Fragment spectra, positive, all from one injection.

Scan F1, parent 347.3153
strong (>30%): 57.070 [C4H9+] 71.086 [C5H11+] 85.101 [C6H13+] 89.060 151.097 [C6H15O4+]
medium (5-30%): 87.044 [C4H7O2+] 107.070 [C4H11O3+] 133.086
weak (<5%): 58.074 69.070 72.089 83.086 86.105 90.063 99.117 103.039 113.132 131.070 152.100
[M+H]+ of C20H42O4; probably 2-[2-(2-tetradecoxyethoxy)ethoxy]ethanol, CCCCCCCCCCCCCCOCCOCCOCCO or a near isomer. Class: Organooxygen compounds. Eluted at 4.8 min.
Structure candidates for C20H42O4 [M+H]+, most likely first: 2-[2-(2-tetradecoxyethoxy)ethoxy]ethanol, CCCCCCCCCCCCCCOCCOCCOCCO, p=0.70; not listed, p=0.30

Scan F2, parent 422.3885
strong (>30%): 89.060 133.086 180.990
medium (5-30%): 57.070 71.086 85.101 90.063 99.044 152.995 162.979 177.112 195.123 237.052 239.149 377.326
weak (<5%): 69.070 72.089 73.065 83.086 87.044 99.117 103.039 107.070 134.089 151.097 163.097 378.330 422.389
By mass alone: 89.060 C4H9O2+, 85.101 C6H13+, 71.086 C5H11+, 57.070 C4H9+. Eluted at 4.9 min.

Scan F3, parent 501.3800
strong (>30%): 501.381 [C28H53O7+ precursor]
medium (5-30%): 57.070 [C4H9+] 71.086 [C5H11+] 89.060 133.086
weak (<5%): 59.050 [C3H7O+] 59.061 69.070 [C5H9+] 73.029 [C3H5O2+] 73.065 [C4H9O+] 80.055 81.070 [C6H9+] 83.085 [C6H11+] 85.101 [C6H13+] 87.044 [C4H7O2+] 90.063 93.070 [C7H9+] 95.086 [C7H11+] 97.101 [C7H13+] 107.085 [C8H11+] 109.101 [C8H13+] 115.075 [C6H11O2+] 117.091 [C6H13O2+] 125.096 [C8H13O+] 131.034 [C5H7O4+] 134.090 135.117 [C10H15+] 149.059 [C9H9O2+] 163.075 [C10H11O2+] 177.113 221.138 415.183 439.319 443.334 447.346 [C28H47O4+ (3 H2O lost)] 485.324
Tentative composition C28H53O7+. A better scan would help confirm this. Eluted at 4.9 min.

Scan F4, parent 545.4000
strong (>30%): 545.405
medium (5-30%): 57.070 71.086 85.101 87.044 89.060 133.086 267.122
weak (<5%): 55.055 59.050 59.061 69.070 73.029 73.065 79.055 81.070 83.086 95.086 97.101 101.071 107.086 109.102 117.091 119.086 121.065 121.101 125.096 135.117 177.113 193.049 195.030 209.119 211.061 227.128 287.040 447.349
By mass alone: 133.086 C6H13O3+, 121.101 C9H13+, 117.091 C6H13O2+, 109.102 C8H13+, 97.101 C7H13+, 95.086 C7H11+, 89.060 C4H9O2+, 87.044 C4H7O2+, 85.101 C6H13+, 83.086 C6H11+, 81.070 C6H9+, 73.065 C4H9O+, 73.029 C3H5O2+, 71.086 C5H11+, 69.070 C5H9+, 59.050 C3H7O+, 57.070 C4H9+. Eluted at 4.9 min.

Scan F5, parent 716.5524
strong (>30%): 57.070 [C4H9+] 71.086 [C5H11+] 89.060 [C4H9O2+] 133.086 [C6H13O3+]
medium (5-30%): 73.065 [C4H9O+] 85.101 [C6H13+] 87.044 [C4H7O2+] 117.091 [C6H13O2+] 177.112 [C8H17O4+]
weak (<5%): 69.070 83.086 90.063 97.101 99.117 111.117 113.133 131.070 134.089 197.227 221.139 285.278 447.347
Tentatively CCCCCCCCCCCCCCOCCOCCOCCOCCOCCOCCOCCOCCOCCOCCOCCO or a related isomer (C36H74O12, [M+NH4]+). Eluted at 4.9 min.
Structure candidates for C36H74O12 [M+NH4]+, most likely first: CCCCCCCCCCCCCCOCCOCCOCCOCCOCCOCCOCCOCCOCCOCCOCCO, p=0.56; not listed, p=0.44

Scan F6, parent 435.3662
strong (>30%): 57.070 [C4H9+] 71.086 [C5H11+] 85.101 [C6H13+] 89.060 133.086
medium (5-30%): 59.061 69.070 [C5H9+] 83.086 [C6H11+] 87.044 [C4H7O2+] 95.086 [C7H11+] 97.101 [C7H13+] 151.096 [C6H15O4+] 177.112 195.123 [C8H19O5+] 239.149 [C10H23O6+]
weak (<5%): 55.055 58.074 67.055 72.089 73.065 81.070 90.063 99.117 103.039 [C4H7O3+] 103.075 107.070 107.086 109.101 [C8H13+] 111.117 131.071 [C6H11O3+] 134.089 219.123 241.216 391.344
Tentatively CCCCCCCCCCCCCCOCCOCCOCCOCCOCCO or a related isomer (C24H50O6, [M+H]+). Class: Organooxygen compounds. Eluted at 4.9 min.
Structure candidates for C24H50O6 [M+H]+, most likely first: CCCCCCCCCCCCCCOCCOCCOCCOCCOCCO, p=0.53; not listed, p=0.47

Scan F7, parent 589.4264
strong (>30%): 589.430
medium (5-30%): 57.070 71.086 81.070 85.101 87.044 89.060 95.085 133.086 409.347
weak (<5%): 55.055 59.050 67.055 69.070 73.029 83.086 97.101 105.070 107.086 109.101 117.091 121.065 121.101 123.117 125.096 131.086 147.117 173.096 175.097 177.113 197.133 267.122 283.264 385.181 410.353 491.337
By mass alone: 147.117 C11H15+, 131.086 C10H11+, 125.096 C8H13O+, 123.117 C9H15+, 121.101 C9H13+, 121.065 C8H9O+, 109.101 C8H13+, 107.086 C8H11+, 105.070 C8H9+, 97.101 C7H13+, 95.085 C7H11+, 89.060 C4H9O2+, 87.044 C4H7O2+, 85.101 C6H13+, 83.086 C6H11+, 81.070 C6H9+, 73.029 C3H5O2+, 71.086 C5H11+, 69.070 C5H9+, 67.055 C5H7+, 59.050 C3H7O+, 57.070 C4H9+, 55.055 C4H7+. Eluted at 4.9 min.

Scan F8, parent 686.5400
strong (>30%): 57.070 [C4H9+] 71.086 [C5H11+] 85.101 [C6H13+] 89.060 [C4H9O2+] 133.086 [C6H13O3+]
medium (5-30%): 69.070 [C5H9+] 73.029 [C3H5O2+] 73.065 [C4H9O+] 83.086 [C6H11+] 87.044 [C4H7O2+] 103.039 [C4H7O3+] 117.091 [C6H13O2+] 177.112 [C8H17O4+] 447.348
weak (<5%): 59.050 72.089 86.105 90.063 97.101 [C7H13+] 99.117 [C7H15+] 111.117 113.132 127.148 131.070 [C6H11O3+] 134.090 175.097 221.139
Tentatively CCCCCCCCCCCCCCCOCCOCCOCCOCCOCCOCCOCCOCCOCCOCCO or a related isomer (C35H72O11, [M+NH4]+). Class: Organooxygen compounds. Eluted at 4.9 min.
Structure candidates for C35H72O11 [M+NH4]+, most likely first: CCCCCCCCCCCCCCCOCCOCCOCCOCCOCCOCCOCCOCCOCCOCCO, p=0.40; not listed, p=0.60

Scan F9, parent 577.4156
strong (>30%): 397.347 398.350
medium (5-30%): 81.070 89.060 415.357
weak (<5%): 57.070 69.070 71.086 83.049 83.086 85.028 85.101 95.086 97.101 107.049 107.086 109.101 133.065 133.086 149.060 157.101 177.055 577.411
By mass alone: 89.060 C4H9O2+, 81.070 C6H9+. Eluted at 4.9 min.

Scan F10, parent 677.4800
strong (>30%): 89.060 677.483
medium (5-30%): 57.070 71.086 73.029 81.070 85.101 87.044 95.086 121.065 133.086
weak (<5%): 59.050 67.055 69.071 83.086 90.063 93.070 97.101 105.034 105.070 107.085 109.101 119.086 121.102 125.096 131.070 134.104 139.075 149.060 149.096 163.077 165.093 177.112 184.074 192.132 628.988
By mass alone: 133.086 C6H13O3+, 125.096 C8H13O+, 121.102 C9H13+, 119.086 C9H11+, 109.101 C8H13+, 107.085 C8H11+, 105.070 C8H9+, 97.101 C7H13+, 95.086 C7H11+, 93.070 C7H9+, 89.060 C4H9O2+, 87.044 C4H7O2+, 85.101 C6H13+, 83.086 C6H11+, 81.070 C6H9+, 73.029 C3H5O2+, 71.086 C5H11+, 69.071 C5H9+, 67.055 C5H7+, 59.050 C3H7O+, 57.070 C4H9+. Tentative formulas, best first: C36H69O11+ 0.19. Eluted at 4.9 min.

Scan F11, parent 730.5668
strong (>30%): 57.070 [C4H9+] 71.086 [C5H11+] 85.101 [C6H13+] 89.060 [C4H9O2+] 133.086 [C6H13O3+]
medium (5-30%): 73.029 [C3H5O2+] 73.065 [C4H9O+] 83.086 [C6H11+] 87.044 [C4H7O2+] 103.039 [C4H7O3+] 117.091 [C6H13O2+] 131.071 [C6H11O3+] 177.112 [C8H17O4+] 447.345
weak (<5%): 55.055 59.050 69.070 [C5H9+] 72.089 90.063 97.101 [C7H13+] 99.117 [C7H15+] 113.132 134.090 175.097 221.139 227.128
Tentatively CCCCCCCCCCCCCCCOCCOCCOCCOCCOCCOCCOCCOCCOCCOCCOCCO or a related isomer (C37H76O12, [M+NH4]+). Eluted at 4.9 min.
Structure candidates for C37H76O12 [M+NH4]+, most likely first: CCCCCCCCCCCCCCCOCCOCCOCCOCCOCCOCCOCCOCCOCCOCCOCCO, p=0.51; not listed, p=0.49

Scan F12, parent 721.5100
strong (>30%): 57.070 [C4H9+] 87.044 [C4H7O2+] 89.060 [C4H9O2+] 133.086 [C6H13O3+] 721.507 [C36H74NaO12+ precursor]
medium (5-30%): 59.050 [C3H7O+] 71.086 [C5H11+] 73.029 [C3H5O2+] 85.101 [C6H13+] 95.086 [C7H11+] 109.102 [C8H13+] 121.065 [C8H9O+] 147.081 [C10H11O+] 177.112 [C8H17O4+] 184.073 [C9H12O4+•] 289.252 333.279 [C22H37O2+]
weak (<5%): 55.055 69.070 [C5H9+] 81.070 [C6H9+] 83.086 90.063 93.070 [C7H9+] 97.101 [C7H13+] 101.071 107.085 125.096 131.070 [C6H11O3+] 135.081 149.132 163.075 163.111 165.092 279.161 420.958 447.344
Tentative composition C36H74NaO12+. This ion alone may not settle the call. Eluted at 4.9 min.

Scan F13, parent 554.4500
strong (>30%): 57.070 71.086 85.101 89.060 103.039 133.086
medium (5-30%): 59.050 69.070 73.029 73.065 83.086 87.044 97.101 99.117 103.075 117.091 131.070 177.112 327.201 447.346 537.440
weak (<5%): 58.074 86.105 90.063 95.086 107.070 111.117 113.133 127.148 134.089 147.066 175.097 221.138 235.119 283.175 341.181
By mass alone: 103.039 C4H7O3+, 99.117 C7H15+, 97.101 C7H13+, 89.060 C4H9O2+, 87.044 C4H7O2+, 85.101 C6H13+, 83.086 C6H11+, 73.065 C4H9O+, 73.029 C3H5O2+, 71.086 C5H11+, 69.070 C5H9+, 59.050 C3H7O+, 57.070 C4H9+. Eluted at 4.9 min.

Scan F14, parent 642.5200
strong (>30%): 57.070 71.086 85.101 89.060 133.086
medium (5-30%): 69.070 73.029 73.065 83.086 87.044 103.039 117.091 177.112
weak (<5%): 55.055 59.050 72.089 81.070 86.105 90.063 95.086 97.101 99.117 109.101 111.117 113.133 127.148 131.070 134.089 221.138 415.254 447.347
By mass alone: 103.039 C4H7O3+, 89.060 C4H9O2+, 87.044 C4H7O2+, 85.101 C6H13+, 83.086 C6H11+, 73.065 C4H9O+, 73.029 C3H5O2+, 71.086 C5H11+, 69.070 C5H9+, 57.070 C4H9+. Eluted at 4.9 min.

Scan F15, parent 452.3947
strong (>30%): 57.070 [C4H9+] 71.086 [C5H11+] 89.060 133.086 239.149 [C10H23O6+]
medium (5-30%): 85.101 [C6H13+] 177.112 435.369 [C24H51O6+ (NH3 lost)] 436.372
weak (<5%): 69.070 73.065 83.086 90.063 97.101 99.117 113.133 127.148 134.089 151.097 [C6H15O4+] 195.123 [C8H19O5+] 240.153 447.346
Tentatively CCCCCCCCCCCCCCOCCOCCOCCOCCOCCO or a related isomer (C24H50O6, [M+NH4]+). Class: Organooxygen compounds. Eluted at 4.9 min.
Structure candidates for C24H50O6 [M+NH4]+, most likely first: CCCCCCCCCCCCCCOCCOCCOCCOCCOCCO, p=0.55; not listed, p=0.45

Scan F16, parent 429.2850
strong (>30%): 71.049 [C4H7O+] 179.070 [C10H11O3+] 225.076 [C11H13O5+]
medium (5-30%): 125.096 [C8H13O+] 151.075 [C9H11O2+] 197.081 [C10H13O4+] 207.065 [C11H11O4+] 226.079 243.086 [C11H15O6+] 253.143 [C14H21O4+] 281.138
weak (<5%): 57.070 [C4H9+] 107.086 [C8H11+] 109.029 125.060 127.039 135.080 152.079 153.091 161.060 180.074 198.084 299.148 [C15H23O6+]
C23H41O7+; most likely C23H40O7 as [M+H]+. No structure assigned. Eluted at 4.9 min.

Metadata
Source: Homo sapiens
Acquired on: Q Exactive
Run details: material: colostrum; method: C18 reverse phase, positive ESI, Q Exactive; extract: ethanol-water (9:1)
